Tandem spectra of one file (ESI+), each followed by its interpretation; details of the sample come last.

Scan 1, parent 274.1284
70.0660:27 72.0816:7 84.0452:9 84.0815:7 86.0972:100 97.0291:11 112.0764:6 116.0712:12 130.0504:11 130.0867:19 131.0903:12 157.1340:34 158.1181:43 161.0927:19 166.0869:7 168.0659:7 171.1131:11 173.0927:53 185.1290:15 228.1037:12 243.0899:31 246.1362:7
Tentative composition C12H20NO6+. Observed at 341 s.
Peak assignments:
  m/z 168.0659 C8H10NO3+
  m/z 166.0869 C9H12NO2+
  m/z 158.1181 C8H16NO2+
  m/z 130.0867 C6H12NO2+
  m/z 130.0504 C5H8NO3+
  m/z 116.0712 C5H10NO2+
  m/z 112.0764 C6H10NO+
  m/z 97.0291 C5H5O2+
  m/z 86.0972 C5H12N+
  m/z 84.0815 C5H10N+
  m/z 84.0452 C4H6NO+
  m/z 72.0816 C4H10N+
  m/z 70.0660 C4H8N+

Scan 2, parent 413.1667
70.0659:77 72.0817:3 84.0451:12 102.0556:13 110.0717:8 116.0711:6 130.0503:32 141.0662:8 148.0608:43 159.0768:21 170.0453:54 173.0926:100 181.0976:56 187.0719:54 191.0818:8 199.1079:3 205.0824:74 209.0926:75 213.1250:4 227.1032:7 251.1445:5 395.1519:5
Ion C17H25N4O8+, likely [M+H]+ of C17H24N4O8; structure open. Observed at 342 s.
Peak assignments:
  m/z 227.1032 C10H15N2O4+
  m/z 209.0926 C10H13N2O3+
  m/z 205.0824 C7H13N2O5+
  m/z 191.0818 C10H11N2O2+
  m/z 187.0719 C7H11N2O4+
  m/z 181.0976 C9H13N2O2+
  m/z 173.0926 C7H13N2O3+
  m/z 170.0453 C7H8NO4+
  m/z 159.0768 C6H11N2O3+
  m/z 148.0608 C5H10NO4+
  m/z 141.0662 C6H9N2O2+
  m/z 130.0503 C5H8NO3+
  m/z 116.0711 C5H10NO2+
  m/z 110.0717 C5H8N3+
  m/z 102.0556 C4H8NO2+
  m/z 84.0451 C4H6NO+
  m/z 70.0659 C4H8N+

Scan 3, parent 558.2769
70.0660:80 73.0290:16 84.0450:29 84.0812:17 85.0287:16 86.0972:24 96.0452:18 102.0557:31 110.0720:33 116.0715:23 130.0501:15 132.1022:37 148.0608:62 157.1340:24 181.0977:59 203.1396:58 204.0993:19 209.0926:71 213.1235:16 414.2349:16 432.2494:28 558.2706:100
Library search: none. No formula scored well. Small ions: 157.1340 C8H17N2O+, 132.1022 C6H14NO2+, 130.0501 C5H8NO3+, 116.0715 C5H10NO2+, 110.0720 C5H8N3+, 102.0557 C4H8NO2+, 96.0452 C5H6NO+, 86.0972 C5H12N+, 85.0287 C4H5O2+, 84.0812 C5H10N+, 84.0450 C4H6NO+, 73.0290 C3H5O2+, 70.0660 C4H8N+. Often a marker: 110.0720 (histidine immonium), 86.0972 (leucine or isoleucine immonium), 84.0812 (lysine or pipecolate immonium); isomers are possible. Observed at 342 s.

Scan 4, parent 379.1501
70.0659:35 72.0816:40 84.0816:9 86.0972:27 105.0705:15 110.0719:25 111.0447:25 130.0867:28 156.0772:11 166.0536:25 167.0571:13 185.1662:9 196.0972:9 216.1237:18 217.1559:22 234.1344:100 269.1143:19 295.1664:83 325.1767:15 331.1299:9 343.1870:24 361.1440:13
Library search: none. No formula scored well. Small ions: 156.0772 C6H10N3O2+, 130.0867 C6H12NO2+, 111.0447 C6H7O2+, 110.0719 C5H8N3+, 105.0705 C8H9+, 86.0972 C5H12N+, 84.0816 C5H10N+, 72.0816 C4H10N+, 70.0659 C4H8N+. Often a marker: 110.0719 (histidine immonium), 86.0972 (leucine or isoleucine immonium), 70.0659 (proline immonium); isomers are possible. Observed at 343 s.

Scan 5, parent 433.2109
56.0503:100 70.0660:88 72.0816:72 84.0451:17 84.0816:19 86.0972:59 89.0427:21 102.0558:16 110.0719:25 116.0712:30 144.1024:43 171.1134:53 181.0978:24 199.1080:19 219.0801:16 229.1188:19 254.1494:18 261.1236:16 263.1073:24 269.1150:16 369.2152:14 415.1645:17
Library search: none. Tentative formulas, best first: C18H33N4O6S+ (93% of fragment height). Small ions: 171.1134 C8H15N2O2+, 144.1024 C7H14NO2+, 116.0712 C5H10NO2+, 110.0719 C5H8N3+, 102.0558 C4H8NO2+, 86.0972 C5H12N+, 84.0816 C5H10N+, 84.0451 C4H6NO+, 72.0816 C4H10N+, 70.0660 C4H8N+, 56.0503 C3H6N+. Often a marker: 110.0719 (histidine immonium), 86.0972 (leucine or isoleucine immonium), 84.0816 (lysine or pipecolate immonium); isomers are possible. Observed at 344 s.

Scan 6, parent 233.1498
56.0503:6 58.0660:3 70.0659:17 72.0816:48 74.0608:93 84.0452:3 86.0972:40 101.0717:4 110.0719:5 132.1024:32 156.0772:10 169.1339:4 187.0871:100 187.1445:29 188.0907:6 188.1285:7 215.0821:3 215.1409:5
The ion is C10H21N2O4+. Class: Carboxylic acids and derivatives. Observed at 345 s.
Peak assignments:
  m/z 215.1409 C10H19N2O3+ loss of H2O
  m/z 188.1285 C9H18NO3+ loss of CH3NO
  m/z 187.1445 C9H19N2O2+ loss of CH2O2
  m/z 169.1339 C9H17N2O+ loss of CH2O2 + H2O
  m/z 132.1024 C6H14NO2+
  m/z 101.0717 C4H9N2O+
  m/z 86.0972 C5H12N+
  m/z 74.0608 C3H8NO+
  m/z 72.0816 C4H10N+
  m/z 70.0659 C4H8N+
  m/z 56.0503 C3H6N+

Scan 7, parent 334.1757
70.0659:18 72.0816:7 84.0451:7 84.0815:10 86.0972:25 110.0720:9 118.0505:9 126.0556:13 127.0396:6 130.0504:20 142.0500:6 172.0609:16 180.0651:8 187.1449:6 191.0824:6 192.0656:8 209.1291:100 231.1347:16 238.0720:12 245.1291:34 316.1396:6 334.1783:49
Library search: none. Tentative formulas, best first: C17H24N3O4+ (85% of fragment height). The first would be C17H23N3O4 as [M+H]+. If C17H24N3O4+: peaks explained: 245.1291 C14H17N2O2+, 231.1347 C10H19N2O4+, 209.1291 C11H17N2O2+, 192.0656 C10H10NO3+, 191.0824 C10H11N2O2+, 187.1449 C9H19N2O2+, 172.0609 C7H10NO4+, 142.0500 C6H8NO3+, 130.0504 C5H8NO3+, 127.0396 C6H7O3+, 126.0556 C6H8NO2+, 118.0505 C4H8NO3+, 110.0720 C5H8N3+, 86.0972 C5H12N+, 84.0815 C5H10N+, 84.0451 C4H6NO+, 72.0816 C4H10N+, 70.0659 C4H8N+. Observed at 345 s.

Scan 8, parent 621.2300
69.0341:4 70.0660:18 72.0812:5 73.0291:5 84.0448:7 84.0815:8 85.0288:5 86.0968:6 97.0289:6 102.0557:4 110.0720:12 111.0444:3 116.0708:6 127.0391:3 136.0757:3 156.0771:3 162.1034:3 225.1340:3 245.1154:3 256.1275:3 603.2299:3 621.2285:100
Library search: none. No formula scored well. Small ions: 162.1034 C9H12N3+, 156.0771 C6H10N3O2+, 116.0708 C5H10NO2+, 111.0444 C6H7O2+, 110.0720 C5H8N3+, 102.0557 C4H8NO2+, 97.0289 C5H5O2+, 86.0968 C5H12N+, 85.0288 C4H5O2+, 84.0815 C5H10N+, 84.0448 C4H6NO+, 73.0291 C3H5O2+, 72.0812 C4H10N+, 70.0660 C4H8N+, 69.0341 C4H5O+. Often a marker: 110.0720 (histidine immonium), 86.0968 (leucine or isoleucine immonium), 84.0815 (lysine or pipecolate immonium); isomers are possible. Observed at 345 s.

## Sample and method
Source given for the study: cereal vinegar sediment (food)
Instrument: Q Exactive HF-X
Run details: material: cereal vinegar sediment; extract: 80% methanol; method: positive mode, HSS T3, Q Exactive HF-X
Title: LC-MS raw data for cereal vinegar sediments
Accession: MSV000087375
